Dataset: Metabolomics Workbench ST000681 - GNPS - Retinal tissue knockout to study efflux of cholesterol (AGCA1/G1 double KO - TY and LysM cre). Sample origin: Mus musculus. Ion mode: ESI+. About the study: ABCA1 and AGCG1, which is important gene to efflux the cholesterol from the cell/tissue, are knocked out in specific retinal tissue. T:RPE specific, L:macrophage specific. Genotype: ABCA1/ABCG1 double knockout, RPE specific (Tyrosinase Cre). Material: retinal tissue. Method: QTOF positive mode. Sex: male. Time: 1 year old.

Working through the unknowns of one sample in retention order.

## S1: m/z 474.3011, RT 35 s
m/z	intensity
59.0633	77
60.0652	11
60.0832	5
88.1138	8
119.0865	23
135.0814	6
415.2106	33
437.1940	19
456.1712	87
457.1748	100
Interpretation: Fragments with one fitting formula: 119.0865 C9H11+, 88.1138 C5H14N+.

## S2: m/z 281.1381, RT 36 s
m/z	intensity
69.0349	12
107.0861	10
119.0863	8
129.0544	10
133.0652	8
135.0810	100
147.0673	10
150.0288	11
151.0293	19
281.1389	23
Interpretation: Likely formula C15H20O5 ([M+H]+, ion C15H21O5+). Estimated probability 0.74.
Assigned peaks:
  281.1389 precursor
  135.0810 C9H11O+ loss of C6H10O4
  133.0652 C9H9O+ loss of C6H12O4
  129.0544 C6H9O3+ loss of C9H12O2
  119.0863 C9H11+ loss of C6H10O5
  107.0861 C8H11+ loss of C7H10O5
  69.0349 C4H5O+

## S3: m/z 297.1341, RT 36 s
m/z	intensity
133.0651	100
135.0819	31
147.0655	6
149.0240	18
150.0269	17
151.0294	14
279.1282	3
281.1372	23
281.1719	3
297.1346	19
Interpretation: Likely formula C15H20O6 ([M+H]+, ion C15H21O6+). A better scan would help confirm this. Estimated probability 0.88.
Assigned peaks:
  297.1346 precursor
  149.0240 C8H5O3+ loss of C7H16O3
  147.0655 C6H11O4+ loss of C9H10O2
  135.0819 C9H11O+ loss of C6H10O5
  133.0651 C9H9O+ loss of C6H12O5

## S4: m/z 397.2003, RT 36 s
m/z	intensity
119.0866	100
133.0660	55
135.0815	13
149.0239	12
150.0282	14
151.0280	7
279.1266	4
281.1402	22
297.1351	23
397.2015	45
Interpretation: Ion formula probably C24H29O5+. Estimated probability 0.72.
Possible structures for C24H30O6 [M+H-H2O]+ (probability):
  Cc1cc(C)cc(C2OC3COC(c4cc(C)cc(C)c4)OC3C(C(O)CO)O2)c1 (0.08)
  CCc1ccc(C2OC3COC(c4ccc(CC)cc4)OC3C(C(O)CO)O2)cc1 (0.08)
  Dimethyldibenzylidene sorbitol, Cc1ccc(C2OC3COC(c4ccc(C)c(C)c4)OC3C(C(O)CO)O2)cc1C (0.05)
  not listed (0.79)
Assigned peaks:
  397.2015 precursor
  281.1402 C15H21O5+ loss of C9H8
  149.0239 C8H5O3+
  135.0815 C9H11O+
  133.0660 C9H9O+
  119.0866 C9H11+

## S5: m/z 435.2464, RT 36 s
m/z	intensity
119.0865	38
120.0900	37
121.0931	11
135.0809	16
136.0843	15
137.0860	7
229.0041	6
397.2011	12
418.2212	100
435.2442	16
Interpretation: Precursor loses NH3 to 418.2212. Fragments with one fitting formula: 119.0865 C9H11+.

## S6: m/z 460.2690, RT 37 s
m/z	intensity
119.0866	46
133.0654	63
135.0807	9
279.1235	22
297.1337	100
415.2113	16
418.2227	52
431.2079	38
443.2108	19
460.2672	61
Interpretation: Precursor loses C3H6 to 418.2227, C2H7N to 415.2113. Fragments with one fitting formula: 119.0866 C9H11+. Formula candidates: C26H38NO6+ (score 0.32, explains 64%).

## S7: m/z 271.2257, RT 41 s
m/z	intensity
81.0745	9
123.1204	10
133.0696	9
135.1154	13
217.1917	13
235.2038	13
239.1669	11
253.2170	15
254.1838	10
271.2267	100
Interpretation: Ion formula probably C16H31O3+.

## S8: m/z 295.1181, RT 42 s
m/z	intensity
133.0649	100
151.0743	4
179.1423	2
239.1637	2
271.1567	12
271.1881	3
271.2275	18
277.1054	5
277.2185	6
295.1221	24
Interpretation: Likely formula C15H18O6 ([M+H]+, ion C15H19O6+). Estimated probability 0.70.
Assigned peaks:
  277.1054 C15H17O5+ loss of H2O
  133.0649 C9H9O+ loss of C6H10O5

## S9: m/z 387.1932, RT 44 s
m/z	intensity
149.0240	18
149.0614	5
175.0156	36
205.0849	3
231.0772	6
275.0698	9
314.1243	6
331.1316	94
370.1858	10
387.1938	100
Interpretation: Precursor loses C4H8 to 331.1316. Formula candidates: C19H32O6P+ (score 0.40, explains 78%); C21H27N2O5+ (score 0.08, explains 76%).

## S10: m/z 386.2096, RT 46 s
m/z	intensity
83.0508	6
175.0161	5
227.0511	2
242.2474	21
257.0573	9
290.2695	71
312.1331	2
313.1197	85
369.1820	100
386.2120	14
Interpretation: Ion formula probably C19H33NO5P+. Estimated probability 0.57.
Assigned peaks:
  386.2120 precursor
  369.1820 C19H30O5P+ loss of NH3
  313.1197 C15H22O5P+ loss of C4H11N
  257.0573 C11H14O5P+ loss of C8H19N
  175.0161 C6H8O4P+
  83.0508 C5H7O+

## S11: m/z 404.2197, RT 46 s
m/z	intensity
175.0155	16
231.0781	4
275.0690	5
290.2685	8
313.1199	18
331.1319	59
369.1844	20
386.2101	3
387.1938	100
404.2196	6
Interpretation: Precursor loses NH3 to 387.1938, H2O + NH3 to 369.1844.

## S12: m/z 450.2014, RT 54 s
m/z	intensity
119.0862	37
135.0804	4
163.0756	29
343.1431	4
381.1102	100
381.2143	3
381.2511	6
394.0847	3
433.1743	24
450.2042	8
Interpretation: Precursor loses NH3 to 433.1743. Fragments with one fitting formula: 119.0862 C9H11+.

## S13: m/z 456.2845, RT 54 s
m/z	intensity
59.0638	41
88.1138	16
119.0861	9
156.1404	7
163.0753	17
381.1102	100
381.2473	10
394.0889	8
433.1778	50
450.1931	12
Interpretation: Fragments with one fitting formula: 119.0861 C9H11+, 88.1138 C5H14N+.

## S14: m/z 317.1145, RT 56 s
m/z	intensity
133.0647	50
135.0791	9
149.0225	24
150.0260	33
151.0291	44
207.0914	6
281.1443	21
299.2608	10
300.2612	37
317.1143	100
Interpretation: The ion is C16H22KO4+. A better scan would help confirm this.

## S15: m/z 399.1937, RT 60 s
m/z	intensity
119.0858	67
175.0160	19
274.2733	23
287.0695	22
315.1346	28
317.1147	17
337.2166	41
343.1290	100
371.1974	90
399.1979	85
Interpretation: Precursor loses CO to 371.1974. Fragments with one fitting formula: 119.0858 C9H11+.

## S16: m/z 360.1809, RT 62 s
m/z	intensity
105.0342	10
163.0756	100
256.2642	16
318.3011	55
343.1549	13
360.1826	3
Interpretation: Ion formula probably C20H26NO5+. This ion alone may not settle the call. Estimated probability 0.71.
Assigned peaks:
  360.1826 precursor
  343.1549 C20H23O5+ loss of NH3
  163.0756 C10H11O2+ loss of C10H15NO3
  105.0342 C7H5O+

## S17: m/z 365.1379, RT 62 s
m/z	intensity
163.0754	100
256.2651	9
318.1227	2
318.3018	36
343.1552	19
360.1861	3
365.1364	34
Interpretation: Ion formula probably C20H22NaO5+. This ion alone may not settle the call. Estimated probability 0.51.
Assigned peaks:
  365.1364 precursor
  163.0754 C10H11O2+

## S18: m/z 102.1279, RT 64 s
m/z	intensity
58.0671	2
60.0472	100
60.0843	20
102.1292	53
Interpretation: Ion formula probably C6H16N+. Some main peaks are unassigned, so the spectrum may be mixed.

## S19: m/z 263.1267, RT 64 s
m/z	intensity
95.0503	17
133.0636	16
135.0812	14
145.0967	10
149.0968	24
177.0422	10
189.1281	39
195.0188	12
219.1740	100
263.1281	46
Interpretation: Ion formula probably C15H19O4+.

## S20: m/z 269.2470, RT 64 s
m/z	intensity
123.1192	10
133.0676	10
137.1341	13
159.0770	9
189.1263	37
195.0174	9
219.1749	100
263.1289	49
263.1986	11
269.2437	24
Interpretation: Fragments with one fitting formula: 137.1341 C10H17+.

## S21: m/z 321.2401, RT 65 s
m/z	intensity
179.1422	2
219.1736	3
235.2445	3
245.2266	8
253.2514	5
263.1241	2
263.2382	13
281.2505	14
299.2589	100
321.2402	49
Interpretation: The ion is C18H34NaO3+. This ion alone may not settle the call. Some main peaks are unassigned, so the spectrum may be mixed.

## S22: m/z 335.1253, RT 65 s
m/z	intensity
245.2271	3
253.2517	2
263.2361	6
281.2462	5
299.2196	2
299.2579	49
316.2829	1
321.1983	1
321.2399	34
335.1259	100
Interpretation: Ion formula probably C16H24KO5+. This ion alone may not settle the call.

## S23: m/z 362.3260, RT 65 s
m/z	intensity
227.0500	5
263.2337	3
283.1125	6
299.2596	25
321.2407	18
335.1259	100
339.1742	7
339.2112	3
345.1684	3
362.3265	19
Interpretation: Ion formula probably C20H44NO4+. A better scan would help confirm this. Some main peaks are unassigned, so the spectrum may be mixed.

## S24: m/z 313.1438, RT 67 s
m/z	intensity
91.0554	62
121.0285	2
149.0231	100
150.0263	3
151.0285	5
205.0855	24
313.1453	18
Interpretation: Likely Benzyl butyl phthalate, CCCCOC(=O)c1ccccc1C(=O)OCc1ccccc1 or a close isomer (C19H20O4, [M+H]+). Class: Benzene and substituted derivatives. Estimated probability 0.81.
Possible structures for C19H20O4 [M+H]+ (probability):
  Benzyl butyl phthalate, CCCCOC(=O)c1ccccc1C(=O)OCc1ccccc1 (0.45)
  not listed (0.55)
Assigned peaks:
  313.1453 precursor
  205.0855 C12H13O3+ loss of C7H8O
  149.0231 C8H5O3+ loss of C11H16O
  91.0554 C7H7+

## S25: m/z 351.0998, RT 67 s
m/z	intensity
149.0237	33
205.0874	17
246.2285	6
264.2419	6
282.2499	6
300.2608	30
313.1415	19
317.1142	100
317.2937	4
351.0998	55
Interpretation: Ion formula probably C19H20KO4+. This ion alone may not settle the call. Some main peaks are unassigned, so the spectrum may be mixed.

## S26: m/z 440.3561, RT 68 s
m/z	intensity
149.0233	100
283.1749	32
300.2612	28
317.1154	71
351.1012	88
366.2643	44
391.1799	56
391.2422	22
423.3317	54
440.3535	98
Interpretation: Precursor loses NH3 to 423.3317.

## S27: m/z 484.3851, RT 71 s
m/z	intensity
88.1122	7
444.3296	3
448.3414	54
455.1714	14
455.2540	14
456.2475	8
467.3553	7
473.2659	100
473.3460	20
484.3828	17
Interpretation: Ion formula probably C24H54NO8+. This spectrum alone may not be enough to confirm it. Some main peaks are unassigned, so the spectrum may be mixed.

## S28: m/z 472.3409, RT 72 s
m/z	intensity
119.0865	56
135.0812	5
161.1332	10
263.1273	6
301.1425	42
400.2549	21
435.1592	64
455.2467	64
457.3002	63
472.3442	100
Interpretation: Fragments with one fitting formula: 161.1332 C12H17+, 119.0865 C9H11+.

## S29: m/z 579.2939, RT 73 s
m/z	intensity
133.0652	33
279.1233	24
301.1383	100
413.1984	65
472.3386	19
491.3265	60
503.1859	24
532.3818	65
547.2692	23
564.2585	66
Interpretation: The ion is C32H44NaO8+. This ion alone may not settle the call. Some main peaks are unassigned, so the spectrum may be mixed.

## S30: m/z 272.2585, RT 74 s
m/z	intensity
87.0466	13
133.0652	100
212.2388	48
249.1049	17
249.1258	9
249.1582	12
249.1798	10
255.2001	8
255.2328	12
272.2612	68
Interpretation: The ion is C16H34NO2+. A better scan would help confirm this.

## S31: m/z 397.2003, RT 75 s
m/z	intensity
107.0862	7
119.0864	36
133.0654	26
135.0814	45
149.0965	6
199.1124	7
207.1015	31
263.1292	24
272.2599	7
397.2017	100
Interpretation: Ion formula probably C24H29O5+. Estimated probability 0.58.
Possible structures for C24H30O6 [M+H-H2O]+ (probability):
  Dimethyldibenzylidene sorbitol, Cc1ccc(C2OC3COC(c4ccc(C)c(C)c4)OC3C(C(O)CO)O2)cc1C (0.10)
  Cc1cc(C)cc(C2OC3COC(c4cc(C)cc(C)c4)OC3C(C(O)CO)O2)c1 (0.03)
  not listed (0.87)
Assigned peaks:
  397.2017 precursor
  263.1292 C15H19O4+ loss of C9H10O
  207.1015 C12H15O3+ loss of C12H14O2
  199.1124 C14H15O+ loss of C10H14O4
  149.0965 C10H13O+
  135.0814 C9H11O+
  133.0654 C9H9O+
  119.0864 C9H11+
  107.0862 C8H11+

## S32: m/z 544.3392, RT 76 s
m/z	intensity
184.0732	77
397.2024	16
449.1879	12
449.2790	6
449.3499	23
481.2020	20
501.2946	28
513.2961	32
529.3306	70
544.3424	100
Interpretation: Ion formula probably C28H51NO7P+. Class: Glycerophospholipids. Estimated probability 0.56.
Assigned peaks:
  544.3424 precursor
  513.2961 C27H46O7P+ loss of CH5N
  501.2946 C26H46O7P+ loss of C2H5N
  184.0732 C5H15NO4P+

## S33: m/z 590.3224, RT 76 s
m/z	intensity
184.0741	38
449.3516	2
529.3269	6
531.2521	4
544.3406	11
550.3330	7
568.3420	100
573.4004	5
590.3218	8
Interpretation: Ion formula probably C30H50NNaO7P+. Some main peaks are unassigned, so the spectrum may be mixed.

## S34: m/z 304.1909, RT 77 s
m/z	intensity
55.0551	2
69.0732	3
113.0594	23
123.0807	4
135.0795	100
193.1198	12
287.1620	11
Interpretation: Likely formula C18H22O3 ([M+NH4]+, ion C18H26NO3+). Estimated probability 0.79.
Possible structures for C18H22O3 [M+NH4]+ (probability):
  4-[2-[4-(2-hydroxypropoxy)phenyl]propan-2-yl]phenol, CC(O)COc1ccc(C(C)(C)c2ccc(O)cc2)cc1 (0.12)
  not listed (0.88)
Assigned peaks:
  135.0795 C9H11O+ loss of C9H15NO2
  113.0594 C6H9O2+ loss of C12H17NO
